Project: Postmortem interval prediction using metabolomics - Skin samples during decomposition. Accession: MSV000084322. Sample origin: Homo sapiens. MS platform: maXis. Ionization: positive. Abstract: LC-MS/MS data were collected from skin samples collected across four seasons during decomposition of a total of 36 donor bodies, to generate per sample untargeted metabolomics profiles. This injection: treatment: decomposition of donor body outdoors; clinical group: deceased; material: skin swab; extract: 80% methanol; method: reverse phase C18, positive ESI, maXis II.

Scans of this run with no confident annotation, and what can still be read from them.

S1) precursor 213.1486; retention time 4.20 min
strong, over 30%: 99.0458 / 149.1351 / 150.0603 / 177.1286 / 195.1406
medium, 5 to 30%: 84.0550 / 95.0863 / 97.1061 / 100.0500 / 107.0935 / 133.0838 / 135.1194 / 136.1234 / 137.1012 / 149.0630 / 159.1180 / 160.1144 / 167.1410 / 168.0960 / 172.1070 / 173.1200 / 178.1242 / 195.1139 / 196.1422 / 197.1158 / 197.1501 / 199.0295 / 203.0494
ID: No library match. No confident formula. Mass differences fit 2 H2O to 177.1286, 3 H2O to 159.1180. By mass alone: 99.0458 C5H7O2+, 95.0863 C7H11+.

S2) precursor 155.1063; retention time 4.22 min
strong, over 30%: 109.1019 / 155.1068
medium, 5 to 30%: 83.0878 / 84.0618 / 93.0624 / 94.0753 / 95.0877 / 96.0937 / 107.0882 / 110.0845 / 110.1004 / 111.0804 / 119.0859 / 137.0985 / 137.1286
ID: Likely formula C9H14O2 ([M+H]+, ion C9H15O2+). Confidence 0.85.
Peak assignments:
- 155.1068 C9H15O2+ precursor
- 119.0859 C9H11+ loss of 2 H2O
- 111.0804 C7H11O+ loss of C2H4O
- 109.1019 C8H13+ loss of CH2O2

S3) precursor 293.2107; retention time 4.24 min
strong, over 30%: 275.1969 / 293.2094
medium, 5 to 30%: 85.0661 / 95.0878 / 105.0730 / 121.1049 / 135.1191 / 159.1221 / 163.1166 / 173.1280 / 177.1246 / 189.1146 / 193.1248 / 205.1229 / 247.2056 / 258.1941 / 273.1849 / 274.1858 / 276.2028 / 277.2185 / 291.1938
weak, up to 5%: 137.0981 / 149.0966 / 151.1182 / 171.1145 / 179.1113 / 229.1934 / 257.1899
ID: Ion formula C18H29O3+; adduct and structure open.

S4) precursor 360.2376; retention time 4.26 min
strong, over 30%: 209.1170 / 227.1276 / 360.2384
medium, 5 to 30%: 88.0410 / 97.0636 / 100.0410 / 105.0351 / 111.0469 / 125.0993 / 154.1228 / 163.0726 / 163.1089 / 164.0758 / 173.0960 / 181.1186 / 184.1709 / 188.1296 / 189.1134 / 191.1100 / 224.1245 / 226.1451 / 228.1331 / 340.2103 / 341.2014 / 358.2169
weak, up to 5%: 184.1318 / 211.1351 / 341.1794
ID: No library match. No confident formula. By mass alone: 100.0410 C4H6NO2+, 88.0410 C3H6NO2+.

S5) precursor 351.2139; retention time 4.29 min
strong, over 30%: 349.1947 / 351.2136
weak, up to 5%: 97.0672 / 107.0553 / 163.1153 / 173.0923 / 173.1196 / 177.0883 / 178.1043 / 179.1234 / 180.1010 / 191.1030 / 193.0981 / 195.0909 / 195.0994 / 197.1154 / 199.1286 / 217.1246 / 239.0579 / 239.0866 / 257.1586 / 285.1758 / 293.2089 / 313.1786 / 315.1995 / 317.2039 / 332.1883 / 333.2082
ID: Tentative composition C20H31O5+. A better scan would help confirm this.

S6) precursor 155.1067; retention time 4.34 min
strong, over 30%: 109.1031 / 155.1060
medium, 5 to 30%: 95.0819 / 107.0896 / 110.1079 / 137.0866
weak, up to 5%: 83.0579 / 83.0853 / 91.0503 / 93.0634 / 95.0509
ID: Ion formula C9H15O2+; adduct and structure open. A better scan would help confirm this.

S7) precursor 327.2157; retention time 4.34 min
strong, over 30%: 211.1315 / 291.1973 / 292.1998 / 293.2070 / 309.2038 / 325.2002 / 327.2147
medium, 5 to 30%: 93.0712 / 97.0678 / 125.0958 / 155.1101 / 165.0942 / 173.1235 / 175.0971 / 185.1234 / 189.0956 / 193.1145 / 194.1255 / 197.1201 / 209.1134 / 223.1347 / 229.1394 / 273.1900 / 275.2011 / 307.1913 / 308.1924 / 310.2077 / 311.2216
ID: Tentative composition C18H31O5+.

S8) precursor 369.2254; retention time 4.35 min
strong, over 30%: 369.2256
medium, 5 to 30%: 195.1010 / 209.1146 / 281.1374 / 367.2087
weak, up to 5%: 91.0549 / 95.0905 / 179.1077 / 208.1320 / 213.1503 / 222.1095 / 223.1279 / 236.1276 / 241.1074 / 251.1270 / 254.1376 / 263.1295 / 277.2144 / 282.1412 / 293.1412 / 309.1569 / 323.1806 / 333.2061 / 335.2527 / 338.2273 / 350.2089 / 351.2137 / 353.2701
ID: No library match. No confident formula. Mass differences fit H2O to 351.2137, 2 H2O to 333.2061. By mass alone: 91.0549 C7H7+.

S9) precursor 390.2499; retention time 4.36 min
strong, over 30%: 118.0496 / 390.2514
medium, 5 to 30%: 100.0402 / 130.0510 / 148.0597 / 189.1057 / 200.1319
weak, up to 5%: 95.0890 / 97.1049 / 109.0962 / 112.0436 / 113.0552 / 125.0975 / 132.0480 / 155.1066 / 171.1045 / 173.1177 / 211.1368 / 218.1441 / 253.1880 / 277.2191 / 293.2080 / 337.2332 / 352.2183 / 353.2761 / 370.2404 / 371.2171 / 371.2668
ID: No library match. No confident formula. By mass alone: 118.0496 C4H8NO3+, 100.0402 C4H6NO2+.

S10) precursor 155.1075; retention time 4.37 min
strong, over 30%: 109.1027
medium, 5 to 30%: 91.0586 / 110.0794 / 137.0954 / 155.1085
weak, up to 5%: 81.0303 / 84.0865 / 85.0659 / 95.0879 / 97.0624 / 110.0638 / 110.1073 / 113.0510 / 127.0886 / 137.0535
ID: Likely formula C9H14O2 ([M+H]+, ion C9H15O2+). A better scan would help confirm this. Confidence 0.85.
Peak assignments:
- 155.1085 C9H15O2+ precursor
- 137.0954 C9H13O+ loss of H2O
- 109.1027 C8H13+ loss of CH2O2
- 85.0659 C5H9O+ loss of C4H6O

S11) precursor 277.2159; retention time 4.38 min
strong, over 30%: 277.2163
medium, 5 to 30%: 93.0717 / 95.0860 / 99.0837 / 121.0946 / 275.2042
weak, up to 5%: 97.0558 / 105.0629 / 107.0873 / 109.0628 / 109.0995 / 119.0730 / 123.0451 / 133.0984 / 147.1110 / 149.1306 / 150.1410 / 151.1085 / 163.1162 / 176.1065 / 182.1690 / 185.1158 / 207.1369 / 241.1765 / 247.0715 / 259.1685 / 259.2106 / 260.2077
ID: Tentative composition C18H29O2+.

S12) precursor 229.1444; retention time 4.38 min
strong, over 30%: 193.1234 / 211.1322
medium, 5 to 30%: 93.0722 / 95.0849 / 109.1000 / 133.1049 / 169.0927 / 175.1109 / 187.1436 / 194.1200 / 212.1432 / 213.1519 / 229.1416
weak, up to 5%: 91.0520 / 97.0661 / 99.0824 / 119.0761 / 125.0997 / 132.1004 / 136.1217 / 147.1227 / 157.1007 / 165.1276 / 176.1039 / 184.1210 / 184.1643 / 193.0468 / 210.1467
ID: Likely formula C12H20O4 ([M+H]+, ion C12H21O4+). Confidence 0.79.
Peak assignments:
- 229.1416 C12H21O4+ precursor
- 211.1322 C12H19O3+ loss of H2O
- 193.1234 C12H17O2+ loss of 2 H2O
- 175.1109 C12H15O+ loss of 3 H2O
- 109.1000 C8H13+
- 95.0849 C7H11+

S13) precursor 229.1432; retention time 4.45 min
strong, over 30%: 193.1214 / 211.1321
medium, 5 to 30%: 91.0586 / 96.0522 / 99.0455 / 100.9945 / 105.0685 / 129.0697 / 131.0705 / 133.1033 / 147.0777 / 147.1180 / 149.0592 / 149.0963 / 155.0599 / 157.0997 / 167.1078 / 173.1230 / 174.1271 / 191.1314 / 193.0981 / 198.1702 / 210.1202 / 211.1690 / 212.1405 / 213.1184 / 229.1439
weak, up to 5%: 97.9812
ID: Likely formula C12H20O4 ([M+H]+, ion C12H21O4+). Confidence 0.78.
Peak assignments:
- 229.1439 C12H21O4+ precursor
- 211.1321 C12H19O3+ loss of H2O
- 193.1214 C12H17O2+ loss of 2 H2O
- 167.1078 C10H15O2+ loss of C2H6O2
- 157.0997 C12H13+ loss of H8O4
- 149.0963 C10H13O+ loss of C2H8O3
- 149.0592 C9H9O2+ loss of C3H12O2
- 147.1180 C11H15+ loss of CH6O4
- 131.0705 C6H11O3+ loss of C6H10O
- 129.0697 C10H9+
- 105.0685 C8H9+
- 99.0455 C5H7O2+

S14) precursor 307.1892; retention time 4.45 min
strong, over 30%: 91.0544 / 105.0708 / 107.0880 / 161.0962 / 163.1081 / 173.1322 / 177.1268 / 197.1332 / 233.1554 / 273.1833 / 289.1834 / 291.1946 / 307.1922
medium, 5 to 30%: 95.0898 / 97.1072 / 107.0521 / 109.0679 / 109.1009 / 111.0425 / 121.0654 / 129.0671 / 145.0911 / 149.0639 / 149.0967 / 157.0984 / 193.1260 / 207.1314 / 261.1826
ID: Tentative composition C18H27O4+.

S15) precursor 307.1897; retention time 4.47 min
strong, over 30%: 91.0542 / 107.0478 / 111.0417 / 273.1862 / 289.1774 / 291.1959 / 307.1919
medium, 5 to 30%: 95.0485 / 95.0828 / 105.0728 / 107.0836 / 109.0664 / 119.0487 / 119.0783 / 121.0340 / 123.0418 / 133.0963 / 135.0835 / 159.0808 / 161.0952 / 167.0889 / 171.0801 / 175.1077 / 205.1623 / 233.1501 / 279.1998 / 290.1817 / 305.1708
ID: Tentative composition C18H27O4+.

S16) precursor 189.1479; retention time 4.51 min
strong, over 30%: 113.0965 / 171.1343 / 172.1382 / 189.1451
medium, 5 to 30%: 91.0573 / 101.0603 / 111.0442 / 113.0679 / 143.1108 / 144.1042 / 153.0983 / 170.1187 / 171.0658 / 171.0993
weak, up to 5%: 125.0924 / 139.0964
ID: Tentative composition C10H21O3+. A better scan would help confirm this.

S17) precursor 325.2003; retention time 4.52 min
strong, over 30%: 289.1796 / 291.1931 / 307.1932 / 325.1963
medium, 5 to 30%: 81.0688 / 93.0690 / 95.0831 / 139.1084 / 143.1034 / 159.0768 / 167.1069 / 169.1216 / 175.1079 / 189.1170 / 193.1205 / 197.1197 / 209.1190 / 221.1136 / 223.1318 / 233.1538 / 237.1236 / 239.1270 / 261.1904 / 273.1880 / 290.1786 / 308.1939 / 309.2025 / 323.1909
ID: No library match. No confident formula. Mass differences fit H2O to 307.1932, 2 H2O to 289.1796.

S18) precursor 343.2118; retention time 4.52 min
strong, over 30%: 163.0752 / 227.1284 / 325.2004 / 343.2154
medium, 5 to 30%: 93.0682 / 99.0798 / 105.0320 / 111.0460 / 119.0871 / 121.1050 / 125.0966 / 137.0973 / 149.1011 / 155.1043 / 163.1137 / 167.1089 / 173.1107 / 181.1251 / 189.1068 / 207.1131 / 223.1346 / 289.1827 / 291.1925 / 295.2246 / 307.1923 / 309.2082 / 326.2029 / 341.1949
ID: Tentative composition C18H31O6+. A better scan would help confirm this. Confidence 0.78.
Peak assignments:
- 343.2154 C18H31O6+ precursor
- 325.2004 C18H29O5+ loss of H2O
- 307.1923 C18H27O4+ loss of 2 H2O
- 289.1827 C18H25O3+ loss of 3 H2O
- 227.1284 C12H19O4+
- 223.1346 C13H19O3+
- 163.0752 C10H11O2+
- 137.0973 C9H13O+
- 125.0966 C8H13O+
- 119.0871 C9H11+
- 105.0320 C7H5O+
- 99.0798 C6H11O+
- 93.0682 C7H9+

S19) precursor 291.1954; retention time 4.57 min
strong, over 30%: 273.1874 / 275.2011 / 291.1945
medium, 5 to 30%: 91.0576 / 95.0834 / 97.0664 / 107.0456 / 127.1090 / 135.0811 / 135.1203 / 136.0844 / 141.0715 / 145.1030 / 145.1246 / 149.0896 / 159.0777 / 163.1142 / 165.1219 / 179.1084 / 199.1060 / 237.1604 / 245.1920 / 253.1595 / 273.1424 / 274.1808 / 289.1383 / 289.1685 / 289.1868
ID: Tentative composition C18H27O3+.
